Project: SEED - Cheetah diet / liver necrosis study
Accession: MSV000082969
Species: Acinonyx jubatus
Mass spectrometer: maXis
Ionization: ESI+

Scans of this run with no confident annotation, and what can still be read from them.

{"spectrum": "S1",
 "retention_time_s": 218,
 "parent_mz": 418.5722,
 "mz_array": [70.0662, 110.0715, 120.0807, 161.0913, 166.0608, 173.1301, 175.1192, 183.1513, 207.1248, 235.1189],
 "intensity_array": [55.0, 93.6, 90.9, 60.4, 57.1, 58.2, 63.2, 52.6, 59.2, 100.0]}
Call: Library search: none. No formula scored well. By mass alone: 120.0807 C8H10N+, 110.0715 C5H8N3+.

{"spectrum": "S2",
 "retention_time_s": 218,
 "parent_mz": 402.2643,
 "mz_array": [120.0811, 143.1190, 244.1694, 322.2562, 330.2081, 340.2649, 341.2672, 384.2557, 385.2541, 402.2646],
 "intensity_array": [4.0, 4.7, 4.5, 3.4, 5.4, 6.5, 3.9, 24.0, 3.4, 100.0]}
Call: Ion formula probably C24H36NO4+. This scan alone may not settle the call.

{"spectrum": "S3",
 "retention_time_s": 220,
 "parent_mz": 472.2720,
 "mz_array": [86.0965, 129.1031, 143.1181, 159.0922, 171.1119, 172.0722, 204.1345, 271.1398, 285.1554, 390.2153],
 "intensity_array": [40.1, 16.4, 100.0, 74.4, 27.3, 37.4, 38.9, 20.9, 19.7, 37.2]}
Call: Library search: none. No formula scored well. By mass alone: 159.0922 C10H11N2+, 143.1181 C7H15N2O+, 129.1031 C6H13N2O+, 86.0965 C5H12N+.

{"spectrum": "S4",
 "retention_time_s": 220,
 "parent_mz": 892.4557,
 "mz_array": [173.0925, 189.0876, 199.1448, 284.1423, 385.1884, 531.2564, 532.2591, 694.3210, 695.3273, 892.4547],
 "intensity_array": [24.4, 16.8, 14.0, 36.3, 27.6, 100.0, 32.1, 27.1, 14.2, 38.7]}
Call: Tentatively CC(C)C(N)C(=O)NC(C(=O)NC(Cc1ccc(O)cc1)C(=O)N1CCCC1C(=O)NC(Cc1c[nH]c2ccccc12)C(=O)NC(C(=O)NC(CCC(N)=O)C(=O)O)C(C)O)C(C)C or a related isomer (C44H61N9O11, [M+H]+). Class: Polypeptides.
Candidates for C44H61N9O11 [M+H]+, with the chance of each: 0.68 CC(C)C(N)C(=O)NC(C(=O)NC(Cc1ccc(O)cc1)C(=O)N1CCCC1C(=O)NC(Cc1c[nH]c2ccccc12)C(=O)NC(C(=O)NC(CCC(N)=O)C(=O)O)C(C)O)C(C)C; 0.32 none of these
Peak assignments: 892.4547 = precursor; 695.3273 = C36H47N4O10+; 199.1448 = C10H19N2O2+; 173.0925 = C7H13N2O3+

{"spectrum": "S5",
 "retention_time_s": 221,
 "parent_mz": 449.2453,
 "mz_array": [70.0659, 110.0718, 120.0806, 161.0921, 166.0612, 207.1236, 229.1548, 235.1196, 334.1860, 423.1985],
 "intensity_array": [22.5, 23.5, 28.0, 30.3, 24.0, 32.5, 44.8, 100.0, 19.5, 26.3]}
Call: Likely magnesium adduct ion: MgC17H37N4O8+.

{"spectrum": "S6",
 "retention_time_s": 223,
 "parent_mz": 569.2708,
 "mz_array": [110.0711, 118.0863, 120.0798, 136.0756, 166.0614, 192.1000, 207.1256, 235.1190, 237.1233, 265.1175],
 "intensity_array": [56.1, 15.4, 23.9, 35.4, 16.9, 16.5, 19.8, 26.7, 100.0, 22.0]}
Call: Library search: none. No formula scored well. By mass alone: 136.0756 C8H10NO+, 118.0863 C5H12NO2+, 110.0711 C5H8N3+.

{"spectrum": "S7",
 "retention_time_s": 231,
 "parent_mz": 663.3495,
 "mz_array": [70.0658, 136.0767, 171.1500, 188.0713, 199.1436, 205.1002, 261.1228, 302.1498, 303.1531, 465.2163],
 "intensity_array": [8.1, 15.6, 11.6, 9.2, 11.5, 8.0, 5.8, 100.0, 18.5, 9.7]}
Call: [M+H]+ of C35H46N6O7; probably Tynorphin, CC(C)C(N)C(=O)NC(C(=O)NC(Cc1ccc(O)cc1)C(=O)N1CCCC1C(=O)NC(Cc1c[nH]c2ccccc12)C(=O)O)C(C)C or a near isomer. Class: Polypeptides.
Candidates for C35H46N6O7 [M+H]+, with the chance of each: 0.75 Tynorphin, CC(C)C(N)C(=O)NC(C(=O)NC(Cc1ccc(O)cc1)C(=O)N1CCCC1C(=O)NC(Cc1c[nH]c2ccccc12)C(=O)O)C(C)C; 0.25 none of these
Peak assignments: 302.1498 = C16H20N3O3+; 261.1228 = C14H17N2O3+; 199.1436 = C10H19N2O2+; 188.0713 = C11H10NO2+; 171.1500 = C9H19N2O+; 136.0767 = C8H10NO+; 70.0658 = C4H8N+

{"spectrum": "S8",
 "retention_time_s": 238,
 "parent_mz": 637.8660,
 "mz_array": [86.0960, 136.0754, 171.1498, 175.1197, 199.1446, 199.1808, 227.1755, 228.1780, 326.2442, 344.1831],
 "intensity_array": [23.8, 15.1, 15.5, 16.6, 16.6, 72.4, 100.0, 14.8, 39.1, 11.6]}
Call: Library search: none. No formula scored well. By mass alone: 171.1498 C9H19N2O+, 86.0960 C5H12N+.

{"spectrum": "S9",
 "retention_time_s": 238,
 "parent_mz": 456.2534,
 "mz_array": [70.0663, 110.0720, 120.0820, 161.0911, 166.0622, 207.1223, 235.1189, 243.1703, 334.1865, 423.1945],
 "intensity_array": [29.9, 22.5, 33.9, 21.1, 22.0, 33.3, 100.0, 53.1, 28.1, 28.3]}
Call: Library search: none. No formula scored well.

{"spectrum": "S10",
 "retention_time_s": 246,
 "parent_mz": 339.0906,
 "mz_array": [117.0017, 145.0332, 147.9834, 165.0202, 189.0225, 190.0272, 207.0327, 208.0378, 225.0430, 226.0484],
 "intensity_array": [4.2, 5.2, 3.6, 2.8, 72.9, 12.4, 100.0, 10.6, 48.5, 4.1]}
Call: Reads as siloxane background ion.

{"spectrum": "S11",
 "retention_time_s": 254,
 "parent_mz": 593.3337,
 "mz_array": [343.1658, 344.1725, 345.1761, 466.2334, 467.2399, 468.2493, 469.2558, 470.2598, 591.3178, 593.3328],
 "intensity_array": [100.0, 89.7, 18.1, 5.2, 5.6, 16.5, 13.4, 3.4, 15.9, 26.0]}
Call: Ion C33H45N4O6+, likely [M+H]+ of C33H44N4O6; structure open. Class: Tetrapyrroles and derivatives.
Candidates for C33H44N4O6 [M+H]+, with the chance of each: 0.12 CCC1=C(C)C(=O)NC1CC1=NC(=Cc2[nH]c(CC3NC(=O)C(CC)C3C)c(C)c2CCC(=O)O)C(CCC(=O)O)=C1C (in silico); 0.04 CCC=C(C)C(Cc1[nH]c(C=C2N=C(CC3NC(=O)C(C)=C3CC)C(C)=C2CCC(=O)O)c(CCC(=O)O)c1C)NC=O; 0.84 none of these
Peak assignments: 593.3328 = precursor; 469.2558 = C26H35N3O5+•; 468.2493 = C26H34N3O5+; 466.2334 = C26H32N3O5+; 344.1725 = C19H24N2O4+•; 343.1658 = C19H23N2O4+

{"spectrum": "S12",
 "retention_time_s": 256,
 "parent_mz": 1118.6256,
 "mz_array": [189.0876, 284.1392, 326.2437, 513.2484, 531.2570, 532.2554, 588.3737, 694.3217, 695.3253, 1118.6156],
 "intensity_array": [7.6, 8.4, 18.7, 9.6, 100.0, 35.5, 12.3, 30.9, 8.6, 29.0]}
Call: Ion formula probably C56H84N11O13+. Some main peaks are unassigned, so the spectrum may be mixed.

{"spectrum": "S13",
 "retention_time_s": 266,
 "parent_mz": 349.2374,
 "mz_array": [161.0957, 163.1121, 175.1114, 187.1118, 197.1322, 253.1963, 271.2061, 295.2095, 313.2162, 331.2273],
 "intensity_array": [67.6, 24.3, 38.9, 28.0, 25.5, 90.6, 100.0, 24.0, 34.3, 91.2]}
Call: [M+H]+ of C21H32O4; best candidate, uncertain: Alfadolone, CC12CC(=O)C3C(CCC4CC(O)CCC43C)C1CCC2C(=O)CO. Class: Steroids and steroid derivatives.
Candidates for C21H32O4 [M+H]+, with the chance of each: 0.51 Alfadolone, CC12CC(=O)C3C(CCC4CC(O)CCC43C)C1CCC2C(=O)CO; 0.19 CC(=O)C1(O)CCC2C3CCC4CC(O)CCC4(C)C3C(=O)CC21C; 0.05 CC12CCC3C(CCC4=CC(=O)CC(O)C43C)C1CCC2C(O)CO; 0.03 CC(=O)C1CCC2C3CCC4CC(O)C(O)CC4(C)C3C(=O)CC12C; 0.22 none of these
Peak assignments: 331.2273 = C21H31O3+ (H2O lost); 313.2162 = C21H29O2+ (2 H2O lost); 271.2061 = C19H27O+ (C2H6O3 lost); 253.1963 = C19H25+ (C2H8O4 lost); 187.1118 = C13H15O+; 175.1114 = C12H15O+; 163.1121 = C11H15O+; 161.0957 = C11H13O+

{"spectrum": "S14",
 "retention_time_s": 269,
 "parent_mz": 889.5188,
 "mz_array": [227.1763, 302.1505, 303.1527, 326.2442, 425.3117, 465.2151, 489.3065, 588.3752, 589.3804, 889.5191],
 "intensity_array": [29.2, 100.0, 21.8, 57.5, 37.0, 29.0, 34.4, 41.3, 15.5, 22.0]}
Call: Tentatively CC(C)CC(N)C(=O)NC(CC(C)C)C(=O)NC(C(=O)NC(C(=O)NC(Cc1ccc(O)cc1)C(=O)N1CCCC1C(=O)NC(Cc1c[nH]c2ccccc12)C(=O)O)C(C)C)C(C)C or a related isomer (C47H68N8O9, [M+H]+). Class: Polypeptides.
Candidates for C47H68N8O9 [M+H]+, with the chance of each: 0.66 CC(C)CC(N)C(=O)NC(CC(C)C)C(=O)NC(C(=O)NC(C(=O)NC(Cc1ccc(O)cc1)C(=O)N1CCCC1C(=O)NC(Cc1c[nH]c2ccccc12)C(=O)O)C(C)C)C(C)C; 0.34 none of these
Peak assignments: 889.5191 = precursor; 588.3752 = C31H50N5O6+; 326.2442 = C17H32N3O3+; 302.1505 = C16H20N3O3+; 227.1763 = C12H23N2O2+

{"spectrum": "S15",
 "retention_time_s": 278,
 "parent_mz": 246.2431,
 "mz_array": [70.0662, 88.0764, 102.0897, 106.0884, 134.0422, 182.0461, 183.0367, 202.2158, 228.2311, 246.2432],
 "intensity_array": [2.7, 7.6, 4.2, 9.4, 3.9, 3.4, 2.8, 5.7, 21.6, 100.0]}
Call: The ion is C14H32NO2+. This scan alone may not settle the call.

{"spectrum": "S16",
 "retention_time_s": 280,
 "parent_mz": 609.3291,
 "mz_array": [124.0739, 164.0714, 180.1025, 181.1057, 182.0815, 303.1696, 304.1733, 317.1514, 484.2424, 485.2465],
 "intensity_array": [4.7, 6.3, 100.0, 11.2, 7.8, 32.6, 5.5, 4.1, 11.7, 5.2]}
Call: Ion C33H45N4O7+, likely [M+H]+ of C33H44N4O7; structure open. Class: Tetrapyrroles and derivatives.
Candidates for C33H44N4O7 [M+H]+, with the chance of each: 0.30 CCC1=C(C)C(Cc2[nH]c(Cc3[nH]c(CC4NC(=O)C(C)=C4CCO)c(C)c3CCC(=O)O)c(CCC(=O)O)c2C)NC1=O; 0.04 CC=C1C(=O)NC(Cc2[nH]c(Cc3[nH]c(=CC4NC(=O)C(C)C4CC)c(=CO)c3CCC(=O)O)c(CCC(=O)O)c2C)C1C; 0.04 CCC1C(=O)NC(Cc2[nH]c(Cc3[nH]c(C=C4NC(=O)C(C)C4CC)c(C)c3CCC(=O)O)c(CCC(=O)O)c2C)C1=CO; 0.62 none of these
Peak assignments: 303.1696 = C17H23N2O3+; 182.0815 = C9H12NO3+; 180.1025 = C10H14NO2+; 164.0714 = C9H10NO2+

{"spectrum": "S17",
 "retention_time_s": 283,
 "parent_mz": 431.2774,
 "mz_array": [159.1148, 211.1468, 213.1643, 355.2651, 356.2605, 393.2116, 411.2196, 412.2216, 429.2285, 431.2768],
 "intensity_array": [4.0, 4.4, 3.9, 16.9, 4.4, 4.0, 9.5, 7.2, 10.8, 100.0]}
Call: The ion is C24H40NaO5+.

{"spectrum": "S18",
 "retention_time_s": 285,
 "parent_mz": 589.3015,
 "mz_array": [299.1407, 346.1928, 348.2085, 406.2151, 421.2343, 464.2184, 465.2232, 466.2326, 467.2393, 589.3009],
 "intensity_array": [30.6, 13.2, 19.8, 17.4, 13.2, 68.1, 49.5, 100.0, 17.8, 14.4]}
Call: Ion C33H41N4O6+, likely [M+H]+ of C33H40N4O6; structure open. Class: Tetrapyrroles and derivatives.
Candidates for C33H40N4O6 [M+H]+, with the chance of each: 0.13 CC=C1C(=CC2=NC(=Cc3[nH]c(CC4NC(=O)C(CC)=C4C)c(C)c3CCC(=O)O)C(CCC(=O)O)=C2C)NC(=O)C1C (in silico); 0.87 none of these
Peak assignments: 589.3009 = precursor; 466.2326 = C26H32N3O5+; 464.2184 = C26H30N3O5+; 421.2343 = C22H33N2O6+

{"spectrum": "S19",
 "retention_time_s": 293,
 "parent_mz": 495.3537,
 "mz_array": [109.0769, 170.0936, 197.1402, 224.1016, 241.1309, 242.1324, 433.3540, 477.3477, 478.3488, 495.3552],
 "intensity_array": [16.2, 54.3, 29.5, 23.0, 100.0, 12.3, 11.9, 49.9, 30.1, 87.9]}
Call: Ion formula probably C26H47N4O5+. This scan alone may not settle the call.
Candidates for C26H46N4O5 [M+H]+, with the chance of each: 0.06 Cn1cncc1CC(NC(=O)CCNC(=O)CCCCCCCCCCCCCCCO)C(=O)O (in silico); 0.05 CCCCCCCCCCCCCC(O)CC(=O)NCCC(=O)NC(Cc1cncn1C)C(=O)O (in silico); 0.89 none of these
Peak assignments: 495.3552 = precursor; 433.3540 = C25H45N4O2+ (CH2O3 lost); 241.1309 = C12H19NO4+•; 197.1402 = C9H17N4O+; 109.0769 = C6H9N2+

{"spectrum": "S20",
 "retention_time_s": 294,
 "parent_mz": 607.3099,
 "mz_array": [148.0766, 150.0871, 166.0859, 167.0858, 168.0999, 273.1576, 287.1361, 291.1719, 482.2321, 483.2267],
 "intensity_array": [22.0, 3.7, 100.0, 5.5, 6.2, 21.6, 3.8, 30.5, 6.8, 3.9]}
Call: Ion C33H43N4O7+, likely [M+H]+ of C33H42N4O7; structure open. Class: Tetrapyrroles and derivatives.
Peak assignments: 482.2321 = C31H32NO4+; 167.0858 = C13H11+; 166.0859 = C9H12NO2+; 148.0766 = C9H10NO+

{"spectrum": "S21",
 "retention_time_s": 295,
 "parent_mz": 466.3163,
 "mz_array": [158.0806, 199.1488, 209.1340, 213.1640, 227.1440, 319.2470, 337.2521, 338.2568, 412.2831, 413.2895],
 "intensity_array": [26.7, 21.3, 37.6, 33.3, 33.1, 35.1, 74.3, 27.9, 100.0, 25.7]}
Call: [M+H]+ of C26H43NO6, probably glycocholic acid, CC(CCC(=O)NCC(=O)O)C1CCC2C3C(O)CC4CC(O)CCC4(C)C3CC(O)C12C. Class: Steroids and steroid derivatives.
Candidates for C26H43NO6 [M+H]+, with the chance of each: 0.88 glycocholic acid, CC(CCC(=O)NCC(=O)O)C1CCC2C3C(O)CC4CC(O)CCC4(C)C3CC(O)C12C; 0.12 none of these
Peak assignments: 413.2895 = C23H41O6+ (C3H3N lost); 412.2831 = C23H40O6+•; 337.2521 = C24H33O+; 319.2470 = C17H35O5+; 227.1440 = C16H19O+; 213.1640 = C16H21+; 199.1488 = C15H19+; 158.0806 = C7H12NO3+ from *C(C)CCC(=O)NCC(=O)O

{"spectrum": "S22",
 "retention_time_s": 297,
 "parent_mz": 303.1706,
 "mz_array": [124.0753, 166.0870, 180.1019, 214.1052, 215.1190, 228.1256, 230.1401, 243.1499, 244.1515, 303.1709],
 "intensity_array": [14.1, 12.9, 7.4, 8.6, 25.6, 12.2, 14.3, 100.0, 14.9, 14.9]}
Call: Tentatively CCC1=C(C)C(=O)NC1=Cc1[nH]c(C)c(CCC(=O)O)c1C or a related isomer (C17H22N2O3, [M+H]+). Class: Tetrapyrroles and derivatives.
Candidates for C17H22N2O3 [M+H]+, with the chance of each: 0.10 CCC1=C(C)C(=O)NC1=Cc1[nH]c(C)c(CCC(=O)O)c1C; 0.04 CCC1=C(CC)C(=Cc2[nH]cc(CCC(=O)O)c2C)NC1=O; 0.03 CCC1=C(C)C(=O)NC1=Cc1cc(C)c(CCCC(=O)O)[nH]1; 0.83 none of these
Peak assignments: 303.1709 = precursor; 243.1499 = C15H19N2O+ (C2H4O2 lost); 228.1256 = C14H16N2O+•; 215.1190 = C13H15N2O+ (C4H8O2 lost); 180.1019 = C10H14NO2+; 166.0870 = C9H12NO2+; 124.0753 = C7H10NO+

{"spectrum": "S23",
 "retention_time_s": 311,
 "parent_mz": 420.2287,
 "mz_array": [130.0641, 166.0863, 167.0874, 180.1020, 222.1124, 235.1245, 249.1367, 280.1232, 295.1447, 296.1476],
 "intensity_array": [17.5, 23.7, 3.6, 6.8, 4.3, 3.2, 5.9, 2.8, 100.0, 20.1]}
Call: Ion formula probably C25H30N3O3+.
Peak assignments: 295.1447 = C18H19N2O2+; 222.1124 = C12H16NO3+; 180.1020 = C10H14NO2+; 166.0863 = C9H12NO2+

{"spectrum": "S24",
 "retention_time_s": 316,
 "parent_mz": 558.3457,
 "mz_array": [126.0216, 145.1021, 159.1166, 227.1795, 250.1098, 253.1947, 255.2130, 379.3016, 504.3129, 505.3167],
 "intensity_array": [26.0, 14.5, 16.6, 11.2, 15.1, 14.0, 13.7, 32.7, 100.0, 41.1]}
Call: Ion C29H52NO7S+, likely [M+H]+ of C29H51NO7S; structure open. Class: Steroids and steroid derivatives.
Candidates for C29H51NO7S [M+H]+, with the chance of each: 0.44 CC(CCCC(C)C1CCC2C3C(O)CC4CC(O)CCC4(C)C3CC(O)C12C)C(=O)NCCS(=O)(=O)O; 0.56 none of these
Peak assignments: 504.3129 = C29H46NO4S+ (3 H2O lost); 253.1947 = C19H25+; 227.1795 = C17H23+; 159.1166 = C12H15+; 145.1021 = C11H13+; 126.0216 = C2H8NO3S+

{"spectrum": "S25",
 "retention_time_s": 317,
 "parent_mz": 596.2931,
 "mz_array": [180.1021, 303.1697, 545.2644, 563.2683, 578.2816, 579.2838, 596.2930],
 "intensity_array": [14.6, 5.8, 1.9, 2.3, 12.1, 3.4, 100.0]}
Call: Ion formula probably C26H46NO14+. This scan alone may not settle the call.
Candidates for C26H47NO15 [M+H-H2O]+, with the chance of each: 0.21 CCCCCCOC1OC(CO)C(O)C(OC2OC(CO)C(O)C(O)C2NC(C)=O)C1OC1OC(C)C(O)C(O)C1O; 0.79 none of these
Peak assignments: 596.2930 = precursor; 578.2816 = C26H44NO13+ (H2O lost); 180.1021 = C10H14NO2+

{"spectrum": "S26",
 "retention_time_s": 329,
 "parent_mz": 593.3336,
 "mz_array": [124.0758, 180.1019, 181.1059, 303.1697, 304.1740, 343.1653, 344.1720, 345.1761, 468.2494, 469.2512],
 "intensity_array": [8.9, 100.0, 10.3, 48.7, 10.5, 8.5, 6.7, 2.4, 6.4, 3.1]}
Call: [M+H]+ of C33H44N4O6; best candidate, uncertain: Urobilinogen, CCC1=C(C)C(Cc2[nH]c(Cc3[nH]c(CC4NC(=O)C(C)=C4CC)c(C)c3CCC(=O)O)c(CCC(=O)O)c2C)NC1=O. Class: Tetrapyrroles and derivatives.
Candidates for C33H44N4O6 [M+H]+, with the chance of each: 0.65 Urobilinogen, CCC1=C(C)C(Cc2[nH]c(Cc3[nH]c(CC4NC(=O)C(C)=C4CC)c(C)c3CCC(=O)O)c(CCC(=O)O)c2C)NC1=O; 0.06 CCC1=C(C)C(Cc2[nH]c(Cc3[nH]c(CC4NC(=O)C(CC)=C4C)c(C)c3CCC(=O)O)c(CCC(=O)O)c2C)NC1=O; 0.29 none of these
Peak assignments: 468.2494 = C26H34N3O5+; 343.1653 = C19H23N2O4+; 303.1697 = C17H23N2O3+; 180.1019 = C10H14NO2+; 124.0758 = C7H10NO+

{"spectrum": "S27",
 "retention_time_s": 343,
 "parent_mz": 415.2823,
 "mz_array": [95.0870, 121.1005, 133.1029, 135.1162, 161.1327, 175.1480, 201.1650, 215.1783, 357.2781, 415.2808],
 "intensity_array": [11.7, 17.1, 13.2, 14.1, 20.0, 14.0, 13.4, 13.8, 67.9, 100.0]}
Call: [M+Na]+ of C24H40O4; probably ChenoDeoxyCholic acid, CC(CCC(=O)O)C1CCC2C3C(O)CC4CC(O)CCC4(C)C3CCC12C or a near isomer. Class: Steroids and steroid derivatives.
Candidates for C24H40O4 [M+Na]+, with the chance of each: 0.30 Deoxycholic acid, CC(CCC(=O)O)C1CCC2C3CCC4CC(O)CCC4(C)C3CC(O)C12C; 0.08 ChenoDeoxyCholic acid, CC(CCC(=O)O)C1CCC2C3C(O)CC4CC(O)CCC4(C)C3CCC12C; 0.05 CC(CCC(=O)O)C1CCC2C3CCC4CC(O)CCC4(C)C3C(O)CC12C; 0.03 CC(CCC(=O)O)C1CC(O)C2C3CCC4CC(O)CCC4(C)C3CCC12C; 0.54 none of these
Peak assignments: 415.2808 = precursor; 201.1650 = C15H21+; 175.1480 = C13H19+; 161.1327 = C12H17+; 135.1162 = C10H15+; 121.1005 = C9H13+

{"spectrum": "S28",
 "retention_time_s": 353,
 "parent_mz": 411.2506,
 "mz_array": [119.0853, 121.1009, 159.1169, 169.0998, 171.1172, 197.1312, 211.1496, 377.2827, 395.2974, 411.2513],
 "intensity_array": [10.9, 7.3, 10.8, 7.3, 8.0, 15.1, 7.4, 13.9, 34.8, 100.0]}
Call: Ion formula probably C24H36NaO4+.
Peak assignments: 411.2513 = precursor; 171.1172 = C13H15+; 159.1169 = C12H15+; 121.1009 = C9H13+; 119.0853 = C9H11+

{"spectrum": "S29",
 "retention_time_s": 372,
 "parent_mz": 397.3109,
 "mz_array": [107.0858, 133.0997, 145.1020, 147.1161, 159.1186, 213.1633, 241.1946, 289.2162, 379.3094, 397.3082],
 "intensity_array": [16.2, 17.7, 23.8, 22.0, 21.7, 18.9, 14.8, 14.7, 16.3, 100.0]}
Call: Ion C27H41O2+, likely [M+H-2H2O]+ of C27H44O4; structure open. Class: Steroids and steroid derivatives.
Peak assignments: 397.3082 = precursor; 289.2162 = C19H29O2+; 241.1946 = C18H25+; 213.1633 = C16H21+; 147.1161 = C11H15+; 145.1020 = C11H13+; 107.0858 = C8H11+

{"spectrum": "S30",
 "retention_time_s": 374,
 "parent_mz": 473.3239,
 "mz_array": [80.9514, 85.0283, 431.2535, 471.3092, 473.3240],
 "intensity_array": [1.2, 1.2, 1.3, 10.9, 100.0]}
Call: Ion C27H46NaO5+, likely [M+Na]+ of C27H46O5; structure open.

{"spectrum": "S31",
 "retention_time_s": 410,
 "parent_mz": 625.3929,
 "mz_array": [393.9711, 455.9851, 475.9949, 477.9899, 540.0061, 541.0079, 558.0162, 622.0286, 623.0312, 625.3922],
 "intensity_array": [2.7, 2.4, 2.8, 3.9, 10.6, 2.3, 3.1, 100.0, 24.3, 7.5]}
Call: Ion formula probably C34H57O10+. The call may need more than this one scan. Some main peaks are unassigned, so the spectrum may be mixed.

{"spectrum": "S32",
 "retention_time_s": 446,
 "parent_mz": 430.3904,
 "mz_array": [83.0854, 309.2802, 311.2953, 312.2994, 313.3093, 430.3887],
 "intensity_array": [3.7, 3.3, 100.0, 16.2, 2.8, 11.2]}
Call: Tentatively bis(2-hydroxyethyl)-methyl-(2-octadecanoyloxyethyl)azanium, CCCCCCCCCCCCCCCCCC(=O)OCC[N+](C)(CCO)CCO or a related isomer (C25H52NO4, [M]+).
Candidates, with the chance of each: 0.62 bis(2-hydroxyethyl)-methyl-(2-octadecanoyloxyethyl)azanium, CCCCCCCCCCCCCCCCCC(=O)OCC[N+](C)(CCO)CCO as [M]+; 0.04 2-(2-prop-2-enoxyethoxy)ethyl octadecanoate, C=CCOCCOCCOC(=O)CCCCCCCCCCCCCCCCC as [M+NH4]+; 0.03 2-[2-[2-(methylamino)ethoxy]ethoxy]ethyl octadecanoate, CCCCCCCCCCCCCCCCCC(=O)OCCOCCOCCNC as [M+H]+; 0.31 none of these
Peak assignments: 430.3887 = precursor; 311.2953 = C20H39O2+

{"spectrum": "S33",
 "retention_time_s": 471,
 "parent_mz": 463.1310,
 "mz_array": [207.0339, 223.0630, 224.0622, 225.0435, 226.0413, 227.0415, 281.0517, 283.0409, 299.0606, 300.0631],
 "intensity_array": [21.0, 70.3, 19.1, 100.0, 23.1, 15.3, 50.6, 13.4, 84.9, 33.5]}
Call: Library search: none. No formula scored well.

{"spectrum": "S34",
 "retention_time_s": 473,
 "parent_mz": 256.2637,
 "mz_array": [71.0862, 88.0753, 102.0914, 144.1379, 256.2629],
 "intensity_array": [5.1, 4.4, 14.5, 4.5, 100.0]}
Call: Tentatively 6-methyl-N-octylheptanamide, CCCCCCCCNC(=O)CCCCC(C)C or a related isomer (C16H33NO, [M+H]+).
Candidates for C16H33NO [M+H]+, with the chance of each: 0.33 6-methyl-N-octylheptanamide, CCCCCCCCNC(=O)CCCCC(C)C; 0.22 N-(6-methylheptyl)octanamide, CCCCCCCC(=O)NCCCCCC(C)C; 0.12 N-(9-methyldecyl)pentanamide, CCCCC(=O)NCCCCCCCCC(C)C; 0.08 N-octyloctanamide, CCCCCCCCNC(=O)CCCCCCC; 0.05 Palmitamide, CCCCCCCCCCCCCCCC(N)=O; 0.20 none of these
Peak assignments: 256.2629 = precursor; 144.1379 = C8H18NO+; 102.0914 = C5H12NO+; 88.0753 = C4H10NO+; 71.0862 = C5H11+
